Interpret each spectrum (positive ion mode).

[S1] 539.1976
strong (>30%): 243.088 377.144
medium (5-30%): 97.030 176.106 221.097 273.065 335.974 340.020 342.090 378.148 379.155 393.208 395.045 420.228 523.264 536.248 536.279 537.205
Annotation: Best ion formula, uncertain: C23H31N4O11+. It comes off at 2.5 min.
Fragment ions: 273.065 C17H9N2O2+ | 243.088 C12H11N4O2+
Structure candidates for C23H30N4O11 [M+H]+, most likely first: Cc1cc2nc3c(=O)[nH]c(=O)nc-3n(CC(O)C(O)C(O)COC3OC(CO)C(O)C(O)C3O)c2cc1C (0.10) | Cc1cc2nc3c(=O)[nH]c(=O)nc-3n(CCC(O)C(O)C(O)OC3OC(CO)C(O)C(O)C3O)c2cc1C (0.04) | something else (0.86)

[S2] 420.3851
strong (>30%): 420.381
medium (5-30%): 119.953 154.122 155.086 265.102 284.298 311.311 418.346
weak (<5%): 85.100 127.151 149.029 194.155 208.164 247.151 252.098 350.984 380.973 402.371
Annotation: Best ion formula, uncertain: C27H50NO2+. A better scan would help confirm this. It comes off at 8.8 min.

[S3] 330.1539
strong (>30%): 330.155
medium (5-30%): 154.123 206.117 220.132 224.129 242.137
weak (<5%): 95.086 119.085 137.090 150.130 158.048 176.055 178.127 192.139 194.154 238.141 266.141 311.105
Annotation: Best ion formula, uncertain: C15H24NO7+. It comes off at 2.2 min.
Fragment ions: 330.155 C15H24NO7+ (precursor) | 224.129 C12H18NO3+ | 220.132 C13H18NO2+ | 206.117 C12H16NO2+ | 194.154 C12H20NO+ | 176.055 C6H10NO5+ | 154.123 C9H16NO+ | 119.085 C9H11+ | 95.086 C7H11+

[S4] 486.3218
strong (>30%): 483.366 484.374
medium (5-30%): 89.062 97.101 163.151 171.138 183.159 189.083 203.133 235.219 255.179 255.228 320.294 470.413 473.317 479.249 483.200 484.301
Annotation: Fragments with one fitting formula: 171.138 C10H19O2+, 97.101 C7H13+. No confident formula. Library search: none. It comes off at 8.3 min.

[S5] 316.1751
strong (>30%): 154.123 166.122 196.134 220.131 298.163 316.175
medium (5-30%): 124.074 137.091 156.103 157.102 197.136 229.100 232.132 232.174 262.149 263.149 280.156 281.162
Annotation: Likely formula C15H25NO6 ([M+H]+, ion C15H26NO6+). A better scan would help confirm this. It comes off at 2.7 min.
Fragment ions: 316.175 C15H26NO6+ (precursor) | 281.162 C15H23NO4+• | 263.149 C12H23O6+ (C3H3N lost) | 232.132 C14H18NO2+ (CH8O4 lost) | 196.134 C11H18NO2+ | 166.122 C10H16NO+ | 154.123 C9H16NO+
Structure candidates for C15H25NO6 [M+H]+, most likely first: O=C(CN1CC2(CCCCC2)CC1=O)C(O)C(O)C(O)CO (in silico) (0.12) | something else (0.88)

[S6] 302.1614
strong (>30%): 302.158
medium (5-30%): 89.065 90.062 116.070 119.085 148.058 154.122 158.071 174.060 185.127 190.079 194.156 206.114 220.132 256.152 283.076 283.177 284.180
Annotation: Fragments with one fitting formula: 158.071 C9H8N3+, 119.085 C9H11+, 116.070 C5H10NO2+. No confident formula. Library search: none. It comes off at 2.4 min.

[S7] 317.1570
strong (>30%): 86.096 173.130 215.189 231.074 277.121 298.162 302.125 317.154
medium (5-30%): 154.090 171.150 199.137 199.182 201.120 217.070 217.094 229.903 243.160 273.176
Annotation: Fragments with one fitting formula: 86.096 C5H12N+. Commonly read as 86.096 (leucine or isoleucine immonium), though other structures fit. No confident formula. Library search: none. It comes off at 2.3 min.

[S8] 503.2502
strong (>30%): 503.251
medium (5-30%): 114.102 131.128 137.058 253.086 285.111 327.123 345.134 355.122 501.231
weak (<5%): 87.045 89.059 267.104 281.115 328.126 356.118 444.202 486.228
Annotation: Best ion formula, uncertain: C25H35N4O7+. It comes off at 3.2 min.
Fragment ions: 503.251 C25H35N4O7+ (precursor) | 444.202 C24H30NO7+ (CH5N3 lost) | 345.134 C22H19NO3+• | 327.123 C19H19O5+ | 285.111 C17H17O4+ | 281.115 C16H15N3O2+• | 267.104 C20H13N+• | 253.086 C16H13O3+ | 137.058 C6H7N3O+• | 131.128 C5H15N4+ | 114.102 C5H12N3+

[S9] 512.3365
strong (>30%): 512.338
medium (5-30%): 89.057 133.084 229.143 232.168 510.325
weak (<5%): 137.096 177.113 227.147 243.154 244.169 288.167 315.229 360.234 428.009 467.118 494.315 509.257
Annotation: Fragments with one fitting formula: 137.096 C9H13O+. No confident formula. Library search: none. It comes off at 4.1 min.

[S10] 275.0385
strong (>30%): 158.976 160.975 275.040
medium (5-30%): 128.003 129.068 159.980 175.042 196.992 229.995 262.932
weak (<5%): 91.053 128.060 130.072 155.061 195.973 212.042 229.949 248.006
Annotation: Composition C16H13Cl2+; not identified further. A better scan would help confirm this. It comes off at 4.4 min.
Fragment ions: 275.040 C16H13Cl2+ (precursor) | 196.992 C10H7Cl2+ (C6H6 lost) | 158.976 C7H5Cl2+

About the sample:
Sample origin: Homo sapiens
MS platform: maXis
Study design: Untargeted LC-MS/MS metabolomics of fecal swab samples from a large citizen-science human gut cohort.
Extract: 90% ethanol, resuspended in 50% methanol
Material: feces
Clinical group: healthy
Study: AmericanGut3K dataset
Repository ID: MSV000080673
